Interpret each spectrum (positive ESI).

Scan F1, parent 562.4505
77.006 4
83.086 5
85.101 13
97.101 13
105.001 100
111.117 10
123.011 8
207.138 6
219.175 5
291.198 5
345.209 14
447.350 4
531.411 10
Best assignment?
Ion C31H64NO5S+, likely [M+NH4]+ of C31H60O5S; structure open. Retention 667 s.
Peak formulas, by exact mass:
- 531.411 C30H59O5S+
- 447.350 C25H51O4S+
- 291.198 C15H31O3S+
- 219.175 C15H23O+
- 207.138 C13H19O2+
- 123.011 C3H7O3S+
- 111.117 C8H15+
- 105.001 C3H5O2S+
- 97.101 C7H13+
- 85.101 C6H13+
- 83.086 C6H11+
- 77.006 C2H5OS+

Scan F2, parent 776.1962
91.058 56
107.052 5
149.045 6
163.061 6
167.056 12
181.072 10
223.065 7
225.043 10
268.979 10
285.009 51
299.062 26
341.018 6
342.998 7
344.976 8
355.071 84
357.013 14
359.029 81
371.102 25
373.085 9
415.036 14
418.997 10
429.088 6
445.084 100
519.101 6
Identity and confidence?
Likely siloxane background ion. Retention 670 s.

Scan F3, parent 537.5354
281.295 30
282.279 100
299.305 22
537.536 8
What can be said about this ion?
[M+H]+ of C34H68N2O2; probably N-[2-(hexadecanoylamino)ethyl]hexadecanamide, CCCCCCCCCCCCCCCC(=O)NCCNC(=O)CCCCCCCCCCCCCCC or a near isomer. Likely class: Fatty Acyls. Retention 672 s.
Candidates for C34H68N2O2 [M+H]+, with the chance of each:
- N-[2-(hexadecanoylamino)ethyl]hexadecanamide, CCCCCCCCCCCCCCCC(=O)NCCNC(=O)CCCCCCCCCCCCCCC, p=73%
- 2-hexyl-N-[2-(2-hexyldecanoylamino)ethyl]decanamide, CCCCCCCCC(CCCCCC)C(=O)NCCNC(=O)C(CCCCCC)CCCCCCCC, p=4%
- not listed, p=23%
Peak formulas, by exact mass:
- 537.536 precursor
- 299.305 C18H39N2O+
- 282.279 C18H36NO+
- 281.295 C18H37N2+

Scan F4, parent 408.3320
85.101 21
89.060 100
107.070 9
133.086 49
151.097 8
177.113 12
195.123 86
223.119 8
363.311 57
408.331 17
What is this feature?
Tentatively 2-[2-[2-(2-dodecoxyethoxy)ethoxy]ethoxy]ethyl formate, CCCCCCCCCCCCOCCOCCOCCOCCOC=O or a related isomer (C21H42O6, [M+NH4]+). Retention 669 s.
Candidates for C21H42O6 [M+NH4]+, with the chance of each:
- 2-[2-[2-(2-dodecoxyethoxy)ethoxy]ethoxy]ethyl formate, CCCCCCCCCCCCOCCOCCOCCOCCOC=O, p=56%
- not listed, p=44%
Peak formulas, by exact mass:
- 408.331 precursor
- 363.311 C20H43O5+
- 223.119 C9H19O6+
- 195.123 C8H19O5+
- 151.097 C6H15O4+
- 107.070 C4H11O3+
- 85.101 C6H13+

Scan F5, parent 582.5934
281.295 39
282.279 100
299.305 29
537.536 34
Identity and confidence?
Tentatively N-[2-(hexadecanoylamino)ethyl]octadecanamide, CCCCCCCCCCCCCCCCCC(=O)NCCNC(=O)CCCCCCCCCCCCCCC or a related isomer (C36H72N2O2, [M+NH4]+). Retention 669 s.
Candidates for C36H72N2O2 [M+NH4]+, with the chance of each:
- N-[2-(hexadecanoylamino)ethyl]octadecanamide, CCCCCCCCCCCCCCCCCC(=O)NCCNC(=O)CCCCCCCCCCCCCCC, p=65%
- not listed, p=35%
Peak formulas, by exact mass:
- 537.536 C34H69N2O2+
- 299.305 C18H39N2O+
- 282.279 C18H36NO+
- 281.295 C18H37N2+

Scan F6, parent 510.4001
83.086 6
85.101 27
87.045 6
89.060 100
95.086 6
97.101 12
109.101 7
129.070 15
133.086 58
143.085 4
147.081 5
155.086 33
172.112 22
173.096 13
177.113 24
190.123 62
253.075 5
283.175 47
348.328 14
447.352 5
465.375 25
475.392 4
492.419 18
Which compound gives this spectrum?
Ion formula probably C26H56NO8+. This scan alone may not settle the call. Retention 669 s.
Peak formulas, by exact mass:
- 348.328 C23H42NO+
- 283.175 C12H27O7+
- 190.123 C12H16NO+
- 177.113 C8H17O4+
- 173.096 C12H13O+
- 172.112 C12H14N+
- 155.086 C12H11+
- 147.081 C10H11O+
- 143.085 C11H11+
- 133.086 C6H13O3+
- 129.070 C10H9+
- 109.101 C8H13+
- 97.101 C7H13+
- 95.086 C7H11+
- 89.060 C4H9O2+
- 87.045 C4H7O2+
- 85.101 C6H13+
- 83.086 C6H11+

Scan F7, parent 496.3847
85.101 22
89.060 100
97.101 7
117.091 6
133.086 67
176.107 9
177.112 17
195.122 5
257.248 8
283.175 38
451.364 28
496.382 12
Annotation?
Ion C25H54NO8+, likely [M+NH4]+ of C25H50O8; structure open. Retention 666 s.
Candidates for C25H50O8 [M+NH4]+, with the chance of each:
- CCCCCCCCCCCCOCCOCCOCCOCCOCCOCCOC=O (in silico), p=16%
- not listed, p=84%
Peak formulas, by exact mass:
- 496.382 precursor
- 451.364 C24H51O7+
- 283.175 C12H27O7+
- 257.248 C16H33O2+
- 195.122 C8H19O5+
- 177.112 C8H17O4+
- 176.107 C11H14NO+
- 133.086 C6H13O3+
- 117.091 C6H13O2+
- 97.101 C7H13+
- 89.060 C4H9O2+
- 85.101 C6H13+

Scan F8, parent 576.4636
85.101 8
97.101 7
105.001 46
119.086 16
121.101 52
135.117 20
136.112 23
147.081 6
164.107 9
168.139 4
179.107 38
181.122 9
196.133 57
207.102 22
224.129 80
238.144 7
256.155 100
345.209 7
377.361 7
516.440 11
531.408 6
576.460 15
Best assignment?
Ion formula probably C32H66NO5S+. This scan alone may not settle the call. Retention 671 s.
Peak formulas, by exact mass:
- 576.460 precursor
- 531.408 C30H59O5S+
- 256.155 C13H22NO4+
- 238.144 C13H20NO3+
- 224.129 C12H18NO3+
- 207.102 C12H15O3+
- 196.133 C11H18NO2+
- 181.122 C11H17O2+
- 179.107 C11H15O2+
- 168.139 C10H18NO+
- 164.107 C10H14NO+
- 147.081 C10H11O+
- 135.117 C10H15+
- 121.101 C9H13+
- 119.086 C9H11+
- 105.001 C3H5O2S+
- 97.101 C7H13+
- 85.101 C6H13+

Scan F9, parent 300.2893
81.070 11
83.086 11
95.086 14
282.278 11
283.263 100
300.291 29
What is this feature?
[M+H]+ of C18H37NO2; probably Palmitoylethanolamide, CCCCCCCCCCCCCCCC(=O)NCCO or a near isomer. Retention 659 s.
Candidates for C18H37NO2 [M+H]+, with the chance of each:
- Palmitoylethanolamide, CCCCCCCCCCCCCCCC(=O)NCCO, p=75%
- 2-aminoethyl hexadecanoate, CCCCCCCCCCCCCCCC(=O)OCCN, p=4%
- not listed, p=21%
Peak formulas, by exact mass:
- 300.291 precursor
- 283.263 C18H35O2+
- 282.278 C18H36NO+
- 95.086 C7H11+
- 83.086 C6H11+
- 81.070 C6H9+

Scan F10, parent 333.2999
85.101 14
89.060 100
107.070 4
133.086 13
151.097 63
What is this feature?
Tentatively 2-[2-(2-tridecoxyethoxy)ethoxy]ethanol, CCCCCCCCCCCCCOCCOCCOCCO or a related isomer (C19H40O4, [M+H]+). Retention 664 s.
Candidates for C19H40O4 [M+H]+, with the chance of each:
- 2-[2-(2-tridecoxyethoxy)ethoxy]ethanol, CCCCCCCCCCCCCOCCOCCOCCO, p=41%
- not listed, p=59%
Peak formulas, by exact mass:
- 151.097 C6H15O4+
- 107.070 C4H11O3+
- 85.101 C6H13+

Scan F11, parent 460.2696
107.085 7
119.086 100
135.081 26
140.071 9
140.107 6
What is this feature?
Ranked ion formulas (unconfirmed): C26H38NO6+ (87% of fragment height). Under C26H38NO6+: fragment formulas: 140.107 C8H14NO+, 140.071 C7H10NO2+, 135.081 C9H11O+, 119.086 C9H11+, 107.085 C8H11+. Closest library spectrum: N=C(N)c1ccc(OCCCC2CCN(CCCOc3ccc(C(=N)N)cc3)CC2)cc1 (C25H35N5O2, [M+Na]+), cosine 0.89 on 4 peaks; too weak to name it. Retention 660 s.

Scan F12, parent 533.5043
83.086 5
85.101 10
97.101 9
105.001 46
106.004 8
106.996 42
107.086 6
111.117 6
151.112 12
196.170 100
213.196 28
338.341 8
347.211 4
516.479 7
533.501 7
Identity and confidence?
Small ions: 111.117 C8H15+, 107.086 C8H11+, 97.101 C7H13+, 85.101 C6H13+, 83.086 C6H11+. Retention 668 s.

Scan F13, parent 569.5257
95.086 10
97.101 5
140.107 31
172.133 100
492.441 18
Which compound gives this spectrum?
Ranked ion formulas (unconfirmed): C34H69N2O4+ (100% of fragment height). Under C34H69N2O4+: assigned ions: 492.441 C31H58NO3+, 172.133 C9H18NO2+, 140.107 C8H14NO+, 97.101 C7H13+, 95.086 C7H11+. Retention 662 s.

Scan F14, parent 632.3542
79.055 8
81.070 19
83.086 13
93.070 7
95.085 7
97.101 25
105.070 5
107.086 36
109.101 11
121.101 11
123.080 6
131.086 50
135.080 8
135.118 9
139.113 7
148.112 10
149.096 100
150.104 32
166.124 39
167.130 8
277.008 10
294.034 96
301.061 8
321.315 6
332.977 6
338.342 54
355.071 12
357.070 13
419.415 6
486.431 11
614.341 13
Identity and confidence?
Precursor loses H2O to 614.341. Small ions: 166.124 C10H16NO+, 148.112 C10H14N+, 139.113 C9H15O+, 135.118 C10H15+, 131.086 C10H11+, 121.101 C9H13+, 109.101 C8H13+, 107.086 C8H11+, 105.070 C8H9+, 97.101 C7H13+, 95.085 C7H11+, 93.070 C7H9+, 83.086 C6H11+, 81.070 C6H9+, 79.055 C6H7+. Ranked ion formulas (unconfirmed): C29H56NNaO10P+ (93% of fragment height). Retention 661 s.

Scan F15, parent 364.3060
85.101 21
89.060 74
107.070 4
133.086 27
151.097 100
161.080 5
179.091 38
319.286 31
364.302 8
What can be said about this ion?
Tentatively 2-[2-(2-dodecoxyethoxy)ethoxy]ethyl formate, CCCCCCCCCCCCOCCOCCOCCOC=O or a related isomer (C19H38O5, [M+NH4]+). Retention 671 s.
Candidates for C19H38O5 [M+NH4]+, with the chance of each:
- 2-[2-(2-dodecoxyethoxy)ethoxy]ethyl formate, CCCCCCCCCCCCOCCOCCOCCOC=O, p=60%
- not listed, p=40%
Peak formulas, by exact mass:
- 319.286 C18H39O4+
- 179.091 C7H15O5+
- 161.080 C7H13O4+
- 151.097 C6H15O4+
- 107.070 C4H11O3+
- 85.101 C6H13+

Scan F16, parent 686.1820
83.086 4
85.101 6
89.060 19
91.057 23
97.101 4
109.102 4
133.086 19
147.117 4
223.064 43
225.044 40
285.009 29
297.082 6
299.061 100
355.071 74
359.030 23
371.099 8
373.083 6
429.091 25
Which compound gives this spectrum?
Likely siloxane background ion. Retention 662 s.

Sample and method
MS platform: Q-Exactive
Run type: blank
Method: Q-Exactive LC-MS/MS
Study: DOM Scripps Pier - 02162016
